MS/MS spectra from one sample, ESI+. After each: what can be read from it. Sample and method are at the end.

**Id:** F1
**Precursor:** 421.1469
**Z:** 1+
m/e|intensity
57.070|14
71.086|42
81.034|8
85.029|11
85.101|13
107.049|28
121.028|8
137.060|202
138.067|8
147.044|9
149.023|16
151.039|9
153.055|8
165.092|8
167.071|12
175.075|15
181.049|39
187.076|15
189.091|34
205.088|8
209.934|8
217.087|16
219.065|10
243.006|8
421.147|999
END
Low-mass fragments fit 85.101 C6H13+, 85.029 C4H5O2+, 71.086 C5H11+, 57.070 C4H9+. Tentative formulas, best first: C21H25O9+ 0.28. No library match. It comes off at 155 s.

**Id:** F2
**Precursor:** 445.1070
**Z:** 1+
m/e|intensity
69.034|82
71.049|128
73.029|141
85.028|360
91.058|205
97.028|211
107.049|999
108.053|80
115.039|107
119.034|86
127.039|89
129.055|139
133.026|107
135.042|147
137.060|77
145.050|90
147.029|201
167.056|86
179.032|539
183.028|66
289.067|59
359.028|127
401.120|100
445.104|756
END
Low-mass fragments fit 129.055 C6H9O3+, 115.039 C5H7O3+, 85.028 C4H5O2+, 73.029 C3H5O2+, 71.049 C4H7O+, 69.034 C4H5O+. Formula: undetermined. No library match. It comes off at 154 s.

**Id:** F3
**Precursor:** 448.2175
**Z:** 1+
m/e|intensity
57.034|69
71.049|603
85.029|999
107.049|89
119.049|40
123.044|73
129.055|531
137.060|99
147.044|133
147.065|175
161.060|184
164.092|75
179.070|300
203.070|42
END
[M+NH4]+ of C20H30O10; a weak lead is CC1OC(OC2C(O)C(CO)OC(OCCc3ccccc3)C2O)C(O)C(O)C1O or something close to it. Likely class: Organooxygen compounds. Estimated probability 0.52. It comes off at 154 s.
Peaks:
203.070 C12H11O3+
179.070 C10H11O3+
164.092 C6H14NO4+
161.060 C10H9O2+
147.065 C6H11O4+
147.044 C9H7O2+
137.060 C8H9O2+
129.055 C6H9O3+
123.044 C7H7O2+
119.049 C8H7O+
107.049 C7H7O+
85.029 C4H5O2+
71.049 C4H7O+
57.034 C3H5O+
Chance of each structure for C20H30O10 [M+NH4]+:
2-Phenylethyl D-rutinoside, CC1OC(OCC2OC(OCCc3ccccc3)C(O)C(O)C2O)C(O)C(O)C1O: 30%
CC1OC(OC2C(O)C(CO)OC(OCCc3ccccc3)C2O)C(O)C(O)C1O: 5%
CC1OC(OC2C(OCCc3ccccc3)OC(CO)C(O)C2O)C(O)C(O)C1O: 4%
not listed: 61%

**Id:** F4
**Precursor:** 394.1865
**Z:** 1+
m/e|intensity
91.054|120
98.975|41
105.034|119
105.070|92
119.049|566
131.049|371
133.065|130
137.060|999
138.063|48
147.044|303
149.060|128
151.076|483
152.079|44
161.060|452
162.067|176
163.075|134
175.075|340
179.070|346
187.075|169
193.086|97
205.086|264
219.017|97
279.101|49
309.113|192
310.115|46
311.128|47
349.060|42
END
[M+NH4]+ of C20H24O7; a weak lead is COc1cc(C(O)C(CO)Oc2ccc(C=CCO)cc2OC)ccc1O or something close to it. Estimated probability 0.52. It comes off at 150 s.
Peaks:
311.128 C19H19O4+ (loss of CH9NO3)
309.113 C19H17O4+ (loss of CH11NO3)
279.101 C18H15O3+ (loss of C2H13NO4)
205.086 C12H13O3+ (loss of C8H15NO4)
193.086 C11H13O3+
187.075 C12H11O2+
179.070 C10H11O3+
175.075 C11H11O2+
163.075 C10H11O2+
162.067 C10H10O2+•
161.060 C10H9O2+
151.076 C9H11O2+
149.060 C9H9O2+
147.044 C9H7O2+
137.060 C8H9O2+
133.065 C9H9O+
131.049 C9H7O+
119.049 C8H7O+
105.070 C8H9+
105.034 C7H5O+
91.054 C7H7+
Chance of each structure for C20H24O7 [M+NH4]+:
COc1cc(C(O)C(CO)Oc2ccc(C=CCO)cc2OC)ccc1O: 40%
COc1cc(C(O)CC(O)Oc2ccc(C=CCO)cc2OC)ccc1O: 5%
not listed: 55%

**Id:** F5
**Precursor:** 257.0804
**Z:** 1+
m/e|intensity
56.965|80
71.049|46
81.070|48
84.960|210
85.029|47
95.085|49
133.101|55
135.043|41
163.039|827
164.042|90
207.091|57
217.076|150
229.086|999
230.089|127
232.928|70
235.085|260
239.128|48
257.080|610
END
Ion formula probably C15H13O4+. Estimated probability 0.70. It comes off at 153 s.
Peaks:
257.080 precursor
229.086 C14H13O3+ (loss of CO)
163.039 C9H7O3+ (loss of C6H6O)
135.043 C8H7O2+ (loss of C7H6O2)
85.029 C4H5O2+ (loss of C11H8O2)
71.049 C4H7O+ (loss of C11H6O3)

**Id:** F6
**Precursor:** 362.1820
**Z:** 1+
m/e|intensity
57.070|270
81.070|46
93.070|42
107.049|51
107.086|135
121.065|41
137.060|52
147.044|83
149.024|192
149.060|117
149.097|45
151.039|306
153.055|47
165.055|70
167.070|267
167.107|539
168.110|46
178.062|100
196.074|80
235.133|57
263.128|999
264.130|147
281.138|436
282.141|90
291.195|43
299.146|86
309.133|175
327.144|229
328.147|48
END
Likely formula C16H24O8 ([M+NH4]+, ion C16H28NO8+). Estimated probability 0.80. It comes off at 158 s.
Peaks:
327.144 C16H23O7+ (loss of H2O + NH3)
309.133 C16H21O6+ (loss of 2 H2O + NH3)
281.138 C15H21O5+ (loss of CH7NO3)
263.128 C15H19O4+ (loss of CH9NO4)
235.133 C14H19O3+ (loss of C2H9NO5)
178.062 C10H10O3+•
167.107 C10H15O2+ (loss of C6H13NO6)
167.070 C9H11O3+ (loss of C7H17NO5)
165.055 C9H9O3+ (loss of C7H19NO5)
153.055 C8H9O3+
151.039 C8H7O3+
149.097 C10H13O+
149.060 C9H9O2+
149.024 C8H5O3+
147.044 C9H7O2+
137.060 C8H9O2+
121.065 C8H9O+
107.086 C8H11+
107.049 C7H7O+
93.070 C7H9+
81.070 C6H9+
57.070 C4H9+

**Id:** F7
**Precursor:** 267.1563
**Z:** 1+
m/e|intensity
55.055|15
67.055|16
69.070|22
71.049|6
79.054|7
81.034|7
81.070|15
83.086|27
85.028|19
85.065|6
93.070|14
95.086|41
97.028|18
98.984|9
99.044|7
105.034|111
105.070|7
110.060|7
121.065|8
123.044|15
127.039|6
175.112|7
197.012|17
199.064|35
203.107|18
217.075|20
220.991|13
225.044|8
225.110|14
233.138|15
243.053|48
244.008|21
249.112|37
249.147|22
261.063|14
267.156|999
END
Ion formula probably C13H24NaO4+. Estimated probability 0.66. It comes off at 152 s.
Peaks:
267.156 precursor
249.147 C13H22NaO3+ (loss of H2O)
225.110 C10H18NaO4+ (loss of C3H6)
175.112 C12H15O+ (loss of CH9NaO3)
127.039 C6H7O3+ (loss of C7H17NaO)
123.044 C7H7O2+ (loss of C6H17NaO2)
121.065 C8H9O+ (loss of C5H15NaO3)
105.070 C8H9+ (loss of C5H15NaO4)
105.034 C7H5O+ (loss of C6H19NaO3)
99.044 C5H7O2+ (loss of C8H17NaO2)
97.028 C5H5O2+ (loss of C8H19NaO2)
95.086 C7H11+ (loss of C6H13NaO4)
93.070 C7H9+ (loss of C6H15NaO4)
85.065 C5H9O+ (loss of C8H15NaO3)
85.028 C4H5O2+ (loss of C9H19NaO2)
83.086 C6H11+ (loss of C7H13NaO4)
81.070 C6H9+ (loss of C7H15NaO4)
81.034 C5H5O+ (loss of C8H19NaO3)
79.054 C6H7+ (loss of C7H17NaO4)
71.049 C4H7O+ (loss of C9H17NaO3)
69.070 C5H9+ (loss of C8H15NaO4)
67.055 C5H7+
55.055 C4H7+
Chance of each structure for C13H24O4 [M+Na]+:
Brassylic acid, O=C(O)CCCCCCCCCCCC(=O)O: 34%
not listed: 66%

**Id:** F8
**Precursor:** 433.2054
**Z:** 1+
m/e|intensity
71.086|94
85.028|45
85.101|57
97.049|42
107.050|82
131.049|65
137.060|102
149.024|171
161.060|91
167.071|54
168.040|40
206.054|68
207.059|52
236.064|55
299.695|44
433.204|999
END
Likely formula C18H34O10 ([M+Na]+, ion C18H34NaO10+). Likely class: Fatty Acyls. This ion alone may not settle the call. Estimated probability 0.90. It comes off at 157 s.
Peaks:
433.204 precursor
167.071 C9H11O3+
161.060 C10H9O2+
149.024 C8H5O3+
137.060 C8H9O2+
131.049 C9H7O+
107.050 C7H7O+
85.101 C6H13+
85.028 C4H5O2+
71.086 C5H11+

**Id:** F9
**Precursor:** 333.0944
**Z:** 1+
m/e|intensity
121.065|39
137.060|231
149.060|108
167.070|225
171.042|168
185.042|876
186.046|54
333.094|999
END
[M+Na]+ of C15H18O7; a weak lead is 1-O-trans-cinnamoyl-beta-D-glucopyranose, O=C(C=Cc1ccccc1)OC1OC(CO)C(O)C(O)C1O or something close to it. Estimated probability 0.51. It comes off at 150 s.
Peaks:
333.094 precursor
185.042 C6H10NaO5+ (loss of C9H8O2)
171.042 C9H8NaO2+ (loss of C6H10O5)
167.070 C9H11O3+ (loss of C6H7NaO4)
149.060 C9H9O2+ (loss of C6H9NaO5)
137.060 C8H9O2+ (loss of C7H9NaO5)
121.065 C8H9O+
Chance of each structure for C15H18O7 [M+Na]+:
1-O-trans-cinnamoyl-beta-D-glucopyranose, O=C(C=Cc1ccccc1)OC1OC(CO)C(O)C(O)C1O: 51%
not listed: 49%

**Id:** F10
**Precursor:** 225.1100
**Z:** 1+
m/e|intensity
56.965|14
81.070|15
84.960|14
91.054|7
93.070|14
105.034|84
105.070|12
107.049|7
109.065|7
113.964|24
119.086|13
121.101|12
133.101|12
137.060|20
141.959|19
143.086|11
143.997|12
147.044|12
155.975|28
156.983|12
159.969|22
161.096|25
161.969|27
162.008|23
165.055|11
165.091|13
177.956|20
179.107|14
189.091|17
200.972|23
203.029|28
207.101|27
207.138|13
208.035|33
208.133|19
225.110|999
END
Ion formula probably C10H18NaO4+. This spectrum alone may not be enough to confirm it. It comes off at 151 s.

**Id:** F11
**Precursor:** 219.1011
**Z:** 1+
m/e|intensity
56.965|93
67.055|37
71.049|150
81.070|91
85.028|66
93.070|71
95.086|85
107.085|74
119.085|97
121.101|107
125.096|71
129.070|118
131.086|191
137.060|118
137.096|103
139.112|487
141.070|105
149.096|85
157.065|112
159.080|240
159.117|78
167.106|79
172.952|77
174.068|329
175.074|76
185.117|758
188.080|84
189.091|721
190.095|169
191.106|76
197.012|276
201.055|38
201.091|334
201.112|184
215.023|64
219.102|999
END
The ion is C13H15O3+. May be an in-source fragment. Estimated probability 0.97. It comes off at 152 s.
Peaks:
219.102 precursor
201.091 C13H13O2+ (loss of H2O)
191.106 C12H15O2+ (loss of CO)
189.091 C12H13O2+ (loss of CH2O)
174.068 C11H10O2+•
159.080 C11H11O+ (loss of C2H4O2)
157.065 C11H9O+ (loss of C2H6O2)
149.096 C10H13O+ (loss of C3H2O2)
141.070 C11H9+ (loss of C2H6O3)
137.096 C9H13O+ (loss of C4H2O2)
137.060 C8H9O2+ (loss of C5H6O)
131.086 C10H11+ (loss of C3H4O3)
129.070 C10H9+ (loss of C3H6O3)
121.101 C9H13+ (loss of C4H2O3)
119.085 C9H11+ (loss of C4H4O3)
107.085 C8H11+ (loss of C5H4O3)
95.086 C7H11+ (loss of C6H4O3)
93.070 C7H9+ (loss of C6H6O3)
85.028 C4H5O2+ (loss of C9H10O)
81.070 C6H9+ (loss of C7H6O3)
71.049 C4H7O+ (loss of C9H8O2)
67.055 C5H7+ (loss of C8H8O3)

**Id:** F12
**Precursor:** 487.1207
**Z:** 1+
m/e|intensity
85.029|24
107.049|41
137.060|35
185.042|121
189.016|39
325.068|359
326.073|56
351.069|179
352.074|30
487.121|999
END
[M+Na]+ of C22H24O11; a weak lead is COc1cc(OC2OC(CO)C(O)C(O)C2O)c2c(c1)OC(c1ccc(O)cc1)C(O)C2=O or something close to it. Likely class: Flavonoids. Estimated probability 0.51. It comes off at 154 s.
Peaks:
487.121 precursor
325.068 C16H14NaO6+ (loss of C6H10O5)
189.016 C8H6NaO4+
185.042 C6H10NaO5+
137.060 C8H9O2+
107.049 C7H7O+
85.029 C4H5O2+

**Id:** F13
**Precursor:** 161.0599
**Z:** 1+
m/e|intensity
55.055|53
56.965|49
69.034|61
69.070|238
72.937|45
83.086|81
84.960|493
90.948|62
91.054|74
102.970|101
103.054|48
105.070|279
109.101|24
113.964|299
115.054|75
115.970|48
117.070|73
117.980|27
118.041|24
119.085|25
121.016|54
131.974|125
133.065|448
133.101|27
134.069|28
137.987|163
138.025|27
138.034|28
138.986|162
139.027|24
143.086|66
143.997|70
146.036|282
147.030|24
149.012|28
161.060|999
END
The ion is C10H9O2+. It comes off at 159 s.

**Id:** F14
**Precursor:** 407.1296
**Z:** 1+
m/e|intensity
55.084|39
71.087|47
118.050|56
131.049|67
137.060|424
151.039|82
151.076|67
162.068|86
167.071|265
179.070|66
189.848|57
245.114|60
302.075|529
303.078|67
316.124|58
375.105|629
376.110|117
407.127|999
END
Losses from the precursor: CH4O to 375.105. Low-mass fragments fit 151.076 C9H11O2+, 118.050 C4H8NO3+, 71.087 C5H11+. Tentative formulas, best first: C15H23N2O11+ 0.31. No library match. It comes off at 150 s.

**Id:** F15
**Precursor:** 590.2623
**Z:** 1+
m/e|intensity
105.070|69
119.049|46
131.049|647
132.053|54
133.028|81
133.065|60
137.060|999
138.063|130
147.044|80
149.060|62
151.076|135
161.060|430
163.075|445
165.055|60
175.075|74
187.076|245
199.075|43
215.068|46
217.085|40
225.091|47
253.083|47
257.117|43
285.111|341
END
Likely formula C30H36O11 ([M+NH4]+, ion C30H40NO11+). Estimated probability 0.77. It comes off at 156 s.
Peaks:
285.111 C17H17O4+
257.117 C16H17O3+
225.091 C15H13O2+
217.085 C13H13O3+
199.075 C13H11O2+
187.076 C12H11O2+
175.075 C11H11O2+
165.055 C9H9O3+
163.075 C10H11O2+
161.060 C10H9O2+
151.076 C9H11O2+
149.060 C9H9O2+
147.044 C9H7O2+
137.060 C8H9O2+
133.065 C9H9O+
133.028 C8H5O2+
131.049 C9H7O+
119.049 C8H7O+
105.070 C8H9+

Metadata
Acquired on: Q Exactive
Preparation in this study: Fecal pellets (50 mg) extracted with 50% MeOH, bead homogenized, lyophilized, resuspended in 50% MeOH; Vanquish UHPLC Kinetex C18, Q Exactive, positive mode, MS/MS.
Material: bedding
Run type: medium control
Data set: ONR RatStudy
